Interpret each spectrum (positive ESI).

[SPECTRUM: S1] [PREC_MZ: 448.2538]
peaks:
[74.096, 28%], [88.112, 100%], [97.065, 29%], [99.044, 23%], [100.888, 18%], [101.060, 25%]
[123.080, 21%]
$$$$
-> Fragments with one fitting formula: 123.080 C8H11O+, 101.060 C5H9O2+, 99.044 C5H7O2+, 97.065 C6H9O+, 88.112 C5H14N+, 74.096 C4H12N+. The spectrum may be mixed. Eluted at 1734 s. Collision energy 30.

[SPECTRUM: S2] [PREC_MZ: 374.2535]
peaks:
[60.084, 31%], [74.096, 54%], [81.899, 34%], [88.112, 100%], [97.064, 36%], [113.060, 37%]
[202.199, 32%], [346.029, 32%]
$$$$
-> Best ion formula, uncertain: C19H36NO6+. Estimated probability 0.90. The spectrum may be mixed. Eluted at 1734 s. Collision energy 30.
Peak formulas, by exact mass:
- 74.096 = C4H12N+
- 88.112 = C5H14N+
- 97.064 = C6H9O+
- 113.060 = C6H9O2+

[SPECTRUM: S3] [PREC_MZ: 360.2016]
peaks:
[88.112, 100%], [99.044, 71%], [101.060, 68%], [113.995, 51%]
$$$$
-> Best ion formula, uncertain: C17H30NO7+. A better scan would help confirm this. Estimated probability 0.69. The spectrum may be mixed. Eluted at 1736 s. Collision energy 30.
Peak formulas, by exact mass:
- 88.112 = C5H14N+
- 99.044 = C5H7O2+
- 101.060 = C5H9O2+
- 113.995 = C4H2O4+•

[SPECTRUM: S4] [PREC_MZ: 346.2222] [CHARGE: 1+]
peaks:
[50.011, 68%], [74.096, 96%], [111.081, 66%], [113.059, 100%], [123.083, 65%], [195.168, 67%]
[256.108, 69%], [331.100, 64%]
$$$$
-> Ion formula C17H32NO6+; adduct and structure open. A better scan would help confirm this. Eluted at 1734 s. Collision energy 30.

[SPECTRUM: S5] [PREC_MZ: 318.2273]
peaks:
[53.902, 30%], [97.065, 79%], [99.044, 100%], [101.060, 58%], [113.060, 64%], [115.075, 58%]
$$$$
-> Best ion formula, uncertain: C16H32NO5+. Estimated probability 0.83. The spectrum may be mixed. Eluted at 1736 s. Collision energy 30.
Peak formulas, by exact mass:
- 97.065 = C6H9O+
- 99.044 = C5H7O2+
- 101.060 = C5H9O2+
- 113.060 = C6H9O2+
- 115.075 = C6H11O2+

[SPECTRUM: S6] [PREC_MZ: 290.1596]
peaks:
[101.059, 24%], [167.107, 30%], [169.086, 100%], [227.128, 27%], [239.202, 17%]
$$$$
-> Likely formula C13H20O6 ([M+NH4]+, ion C13H24NO6+). A better scan would help confirm this. Estimated probability 0.86. Eluted at 1735 s. Collision energy 30.
Peak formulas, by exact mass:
- 101.059 = C5H9O2+ loss of C8H15NO4
- 167.107 = C10H15O2+ loss of C3H9NO4
- 169.086 = C9H13O3+ loss of C4H11NO3
- 227.128 = C12H19O4+ loss of CH5NO2
Possible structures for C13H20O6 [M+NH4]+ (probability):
- 6,8-dioxotridecanedioic acid, O=C(O)CCCCC(=O)CC(=O)CCCCC(=O)O (4%)
- CCC1CC(=O)OC(C)CC(=O)OC(C)CC(=O)O1 (3%)
- CC(C)(CC(=O)CC(=O)CC(C)(C)C(=O)O)C(=O)O (in silico) (3%)
- other (90%)

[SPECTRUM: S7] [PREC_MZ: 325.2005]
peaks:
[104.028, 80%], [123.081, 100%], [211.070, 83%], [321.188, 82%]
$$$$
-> Ion formula C18H29O5+; adduct and structure open. A better scan would help confirm this. Much of the strong signal is not assigned to this ion. The spectrum may be mixed. Eluted at 1735 s. Collision energy 30.

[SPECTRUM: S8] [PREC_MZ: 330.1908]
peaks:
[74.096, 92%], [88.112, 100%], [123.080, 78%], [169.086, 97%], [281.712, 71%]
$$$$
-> Best ion formula, uncertain: C16H28NO6+. Estimated probability 0.87. The spectrum may be mixed. Eluted at 1731 s. Collision energy 30.
Peak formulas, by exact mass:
- 74.096 = C4H12N+
- 88.112 = C5H14N+
- 123.080 = C8H11O+
- 169.086 = C9H13O3+ loss of C7H15NO3

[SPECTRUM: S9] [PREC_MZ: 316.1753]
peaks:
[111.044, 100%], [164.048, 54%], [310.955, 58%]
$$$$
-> Ion formula C15H26NO6+; adduct and structure open. A better scan would help confirm this. The spectrum may be mixed. Eluted at 1734 s. Collision energy 30.

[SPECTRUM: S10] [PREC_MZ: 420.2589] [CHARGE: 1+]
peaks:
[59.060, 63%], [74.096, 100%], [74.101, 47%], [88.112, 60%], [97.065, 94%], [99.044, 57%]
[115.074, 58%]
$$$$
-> Ion formula C20H38NO8+; adduct and structure open. A better scan would help confirm this. Estimated probability 0.96. Eluted at 1734 s. Collision energy 30.
Peak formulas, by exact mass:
- 74.096 = C4H12N+
- 88.112 = C5H14N+
- 97.065 = C6H9O+
- 99.044 = C5H7O2+
- 115.074 = C6H11O2+

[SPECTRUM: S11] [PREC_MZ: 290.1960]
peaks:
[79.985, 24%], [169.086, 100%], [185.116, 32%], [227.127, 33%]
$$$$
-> Best ion formula, uncertain: C14H28NO5+. Much of the strong signal is not assigned to this ion. The spectrum may be mixed. Eluted at 1734 s. Collision energy 30.

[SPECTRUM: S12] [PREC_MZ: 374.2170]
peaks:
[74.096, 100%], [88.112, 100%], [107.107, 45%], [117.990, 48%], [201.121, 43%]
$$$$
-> Best ion formula, uncertain: C18H32NO7+. A better scan would help confirm this. Estimated probability 0.83. The spectrum may be mixed. Eluted at 1735 s. Collision energy 30.
Peak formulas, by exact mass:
- 74.096 = C4H12N+
- 88.112 = C5H14N+

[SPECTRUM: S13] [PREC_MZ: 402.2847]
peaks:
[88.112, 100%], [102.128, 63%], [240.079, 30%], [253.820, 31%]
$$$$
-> Best ion formula, uncertain: C21H40NO6+. Estimated probability 0.68. The spectrum may be mixed. Eluted at 1731 s. Collision energy 30.
Peak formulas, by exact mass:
- 88.112 = C5H14N+
- 102.128 = C6H16N+

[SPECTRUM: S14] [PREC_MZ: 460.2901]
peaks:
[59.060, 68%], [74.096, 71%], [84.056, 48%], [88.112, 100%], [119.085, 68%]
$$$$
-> Best ion formula, uncertain: C23H42NO8+. A better scan would help confirm this. Estimated probability 0.83. The spectrum may be mixed. Eluted at 1731 s. Collision energy 30.
Peak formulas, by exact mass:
- 74.096 = C4H12N+
- 88.112 = C5H14N+
- 119.085 = C9H11+

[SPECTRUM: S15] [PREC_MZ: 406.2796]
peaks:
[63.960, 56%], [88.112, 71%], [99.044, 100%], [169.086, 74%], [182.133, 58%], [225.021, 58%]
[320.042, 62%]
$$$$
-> Best ion formula, uncertain: C20H40NO7+. A better scan would help confirm this. Estimated probability 0.87. The spectrum may be mixed. Eluted at 1732 s. Collision energy 30.
Peak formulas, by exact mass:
- 88.112 = C5H14N+
- 99.044 = C5H7O2+
- 169.086 = C9H13O3+

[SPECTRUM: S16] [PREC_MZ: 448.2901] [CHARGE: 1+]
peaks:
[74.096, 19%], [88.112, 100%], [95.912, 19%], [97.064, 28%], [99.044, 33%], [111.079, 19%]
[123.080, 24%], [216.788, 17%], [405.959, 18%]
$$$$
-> Best ion formula, uncertain: C22H42NO8+. Estimated probability 0.51. Eluted at 1735 s. Collision energy 30.
Peak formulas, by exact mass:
- 74.096 = C4H12N+
- 88.112 = C5H14N+
- 97.064 = C6H9O+
- 99.044 = C5H7O2+
- 123.080 = C8H11O+

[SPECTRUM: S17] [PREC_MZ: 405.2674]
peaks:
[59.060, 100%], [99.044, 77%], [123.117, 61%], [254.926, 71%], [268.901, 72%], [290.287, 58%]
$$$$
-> Best ion formula, uncertain: C20H38NO7+. What was isolated is the M+1 isotope of that ion. The spectrum may be mixed. Eluted at 1733 s. Collision energy 30.

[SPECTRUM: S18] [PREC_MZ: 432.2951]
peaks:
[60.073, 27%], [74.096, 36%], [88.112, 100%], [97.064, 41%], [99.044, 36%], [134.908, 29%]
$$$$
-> Best ion formula, uncertain: C22H42NO7+. A better scan would help confirm this. Estimated probability 0.71. The spectrum may be mixed. Eluted at 1731 s. Collision energy 30.
Peak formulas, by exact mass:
- 74.096 = C4H12N+
- 88.112 = C5H14N+
- 97.064 = C6H9O+
- 99.044 = C5H7O2+

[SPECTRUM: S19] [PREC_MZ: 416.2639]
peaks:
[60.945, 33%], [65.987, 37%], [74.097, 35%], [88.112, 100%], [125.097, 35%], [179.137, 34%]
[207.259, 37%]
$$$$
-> Best ion formula, uncertain: C21H38NO7+. Another ion of the same compound would help confirm this. The spectrum may be mixed. Eluted at 1731 s. Collision energy 30.

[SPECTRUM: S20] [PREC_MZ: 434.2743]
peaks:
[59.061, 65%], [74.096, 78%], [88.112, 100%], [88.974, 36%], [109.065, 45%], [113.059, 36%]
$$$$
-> Best ion formula, uncertain: C21H40NO8+. A better scan would help confirm this. Estimated probability 0.83. The spectrum may be mixed. Eluted at 1731 s. Collision energy 30.
Peak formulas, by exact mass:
- 74.096 = C4H12N+
- 88.112 = C5H14N+
- 109.065 = C7H9O+
- 113.059 = C6H9O2+

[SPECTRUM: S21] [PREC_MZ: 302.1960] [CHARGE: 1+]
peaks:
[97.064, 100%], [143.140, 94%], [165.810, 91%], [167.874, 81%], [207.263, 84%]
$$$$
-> Best ion formula, uncertain: C15H28NO5+. Much of the strong signal is not assigned to this ion. Eluted at 1732 s. Collision energy 30.

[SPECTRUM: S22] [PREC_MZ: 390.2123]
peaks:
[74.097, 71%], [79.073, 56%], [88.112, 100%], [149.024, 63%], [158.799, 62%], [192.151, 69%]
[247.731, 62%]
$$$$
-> Best ion formula, uncertain: C18H32NO8+. A better scan would help confirm this. Estimated probability 0.80. The spectrum may be mixed. Eluted at 1733 s. Collision energy 30.
Peak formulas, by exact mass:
- 149.024 = C8H5O3+
- 192.151 = C13H20O+•

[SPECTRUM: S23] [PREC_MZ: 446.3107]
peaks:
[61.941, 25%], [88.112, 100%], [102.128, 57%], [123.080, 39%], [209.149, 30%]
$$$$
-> Best ion formula, uncertain: C23H44NO7+. A better scan would help confirm this. Estimated probability 0.72. The spectrum may be mixed. Eluted at 1731 s. Collision energy 30.
Peak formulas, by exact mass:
- 88.112 = C5H14N+
- 102.128 = C6H16N+
- 123.080 = C8H11O+

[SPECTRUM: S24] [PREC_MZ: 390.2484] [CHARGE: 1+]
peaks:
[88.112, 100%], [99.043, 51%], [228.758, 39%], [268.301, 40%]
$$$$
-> Best ion formula, uncertain: C19H36NO7+. A better scan would help confirm this. Estimated probability 0.87. Eluted at 1734 s. Collision energy 30.
Peak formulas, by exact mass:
- 88.112 = C5H14N+
- 99.043 = C5H7O2+

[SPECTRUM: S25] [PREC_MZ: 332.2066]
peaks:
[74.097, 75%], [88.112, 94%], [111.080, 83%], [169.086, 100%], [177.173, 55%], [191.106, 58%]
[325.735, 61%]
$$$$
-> Best ion formula, uncertain: C16H30NO6+. A better scan would help confirm this. Estimated probability 0.83. Eluted at 1734 s. Collision energy 30.
Peak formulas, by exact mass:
- 74.097 = C4H12N+
- 88.112 = C5H14N+
- 111.080 = C7H11O+
- 169.086 = C9H13O3+ loss of C7H17NO3

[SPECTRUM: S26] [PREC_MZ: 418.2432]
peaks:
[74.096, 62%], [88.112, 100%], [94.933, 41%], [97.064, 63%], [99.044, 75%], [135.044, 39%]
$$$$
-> Best ion formula, uncertain: C20H36NO8+. Another ion of the same compound would help confirm this. Estimated probability 0.73. The spectrum may be mixed. Eluted at 1731 s. Collision energy 30.
Peak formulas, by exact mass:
- 74.096 = C4H12N+
- 88.112 = C5H14N+
- 97.064 = C6H9O+
- 99.044 = C5H7O2+
- 135.044 = C8H7O2+

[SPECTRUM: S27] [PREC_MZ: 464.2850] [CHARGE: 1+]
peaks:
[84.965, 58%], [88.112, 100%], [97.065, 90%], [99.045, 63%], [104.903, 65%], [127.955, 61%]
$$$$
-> Best ion formula, uncertain: C22H42NO9+. A better scan would help confirm this. Estimated probability 0.74. Eluted at 1732 s. Collision energy 30.
Peak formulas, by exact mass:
- 97.065 = C6H9O+
- 99.045 = C5H7O2+

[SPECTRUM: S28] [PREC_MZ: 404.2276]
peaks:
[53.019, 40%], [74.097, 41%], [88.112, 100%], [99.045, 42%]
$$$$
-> Best ion formula, uncertain: C19H34NO8+. A better scan would help confirm this. Estimated probability 0.87. The spectrum may be mixed. Eluted at 1736 s. Collision energy 30.
Peak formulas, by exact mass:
- 74.097 = C4H12N+
- 88.112 = C5H14N+
- 99.045 = C5H7O2+

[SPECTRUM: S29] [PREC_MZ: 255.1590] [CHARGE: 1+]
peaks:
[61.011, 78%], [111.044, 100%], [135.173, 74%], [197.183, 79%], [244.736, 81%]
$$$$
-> Best ion formula, uncertain: C14H23O4+. A better scan would help confirm this. Much of the strong signal is not assigned to this ion. The spectrum may be mixed. Eluted at 1736 s. Collision energy 30.

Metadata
Acquired on: Thermo Orbitrap ID-X Tribrid
Study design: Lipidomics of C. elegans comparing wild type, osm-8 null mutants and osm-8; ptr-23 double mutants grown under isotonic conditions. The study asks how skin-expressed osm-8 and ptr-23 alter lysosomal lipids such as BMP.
Method: positive mode lipidomics, C18
Run type: pooled QC
Run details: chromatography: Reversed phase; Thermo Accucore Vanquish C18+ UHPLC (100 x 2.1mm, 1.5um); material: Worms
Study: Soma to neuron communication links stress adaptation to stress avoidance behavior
